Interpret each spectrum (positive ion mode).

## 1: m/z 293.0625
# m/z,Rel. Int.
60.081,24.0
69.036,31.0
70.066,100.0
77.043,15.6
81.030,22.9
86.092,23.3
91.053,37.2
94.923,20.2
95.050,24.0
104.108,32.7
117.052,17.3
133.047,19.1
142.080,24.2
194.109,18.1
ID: By mass alone: 70.066 C4H8N+, 60.081 C3H10N+. Often a marker: 70.066 (proline immonium); isomers are possible. RT 95 s.

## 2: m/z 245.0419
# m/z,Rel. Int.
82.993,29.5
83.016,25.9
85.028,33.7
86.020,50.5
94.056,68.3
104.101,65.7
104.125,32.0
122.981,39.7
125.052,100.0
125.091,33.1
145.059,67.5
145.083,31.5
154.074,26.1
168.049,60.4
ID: Unknown. RT 96 s.

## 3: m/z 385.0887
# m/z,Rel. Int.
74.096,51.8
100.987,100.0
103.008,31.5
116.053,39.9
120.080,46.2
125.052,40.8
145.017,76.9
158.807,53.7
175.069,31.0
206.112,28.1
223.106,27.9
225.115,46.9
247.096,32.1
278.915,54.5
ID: By mass alone: 74.096 C4H12N+. RT 97 s.

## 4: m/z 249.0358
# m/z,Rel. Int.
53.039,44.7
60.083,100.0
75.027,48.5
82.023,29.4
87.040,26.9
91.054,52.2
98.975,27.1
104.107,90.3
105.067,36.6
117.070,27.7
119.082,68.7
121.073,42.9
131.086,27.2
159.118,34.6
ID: By mass alone: 91.054 C7H7+, 53.039 C4H5+. Often a marker: 91.054 (benzyl or tropylium); isomers are possible. RT 98 s.

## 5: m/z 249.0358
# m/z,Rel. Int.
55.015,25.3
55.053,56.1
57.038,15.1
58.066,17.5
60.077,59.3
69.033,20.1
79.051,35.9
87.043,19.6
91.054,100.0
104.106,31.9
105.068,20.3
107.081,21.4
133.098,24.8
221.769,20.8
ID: Ion formula probably C10H10NaO6+. RT 98 s.

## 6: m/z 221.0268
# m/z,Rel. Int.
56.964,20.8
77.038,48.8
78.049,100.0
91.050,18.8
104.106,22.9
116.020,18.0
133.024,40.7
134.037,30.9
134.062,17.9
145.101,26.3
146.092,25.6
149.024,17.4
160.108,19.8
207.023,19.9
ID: No confident match or formula. RT 99 s.

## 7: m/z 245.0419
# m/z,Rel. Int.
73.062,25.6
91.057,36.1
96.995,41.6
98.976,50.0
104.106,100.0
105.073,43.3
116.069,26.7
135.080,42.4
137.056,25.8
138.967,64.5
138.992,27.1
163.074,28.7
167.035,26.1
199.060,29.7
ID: By mass alone: 116.069 C5H10NO2+. RT 100 s.

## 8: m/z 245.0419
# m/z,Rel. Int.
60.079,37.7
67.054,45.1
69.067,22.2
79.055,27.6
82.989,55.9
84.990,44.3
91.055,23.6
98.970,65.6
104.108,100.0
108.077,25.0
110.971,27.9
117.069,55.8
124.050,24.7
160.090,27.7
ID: Losses from the precursor: C6H10O5 to 82.989. By mass alone: 79.055 C6H7+, 67.054 C5H7+. RT 101 s.

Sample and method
Source: Sarcandra hainanensis
Acquired on: 6520B Q-TOF LC/MS
Preparation in this study: Plant extract analysed by UPLC-MS/MS on an Agilent 6520B Q-TOF in positive mode, with separate acquisitions for precursor ranges 200-400, 400-600 and 600-1000.
Material: plant extract
Data set: UPLC-MS/MS data of Sarcandra hainanensis extract
Repository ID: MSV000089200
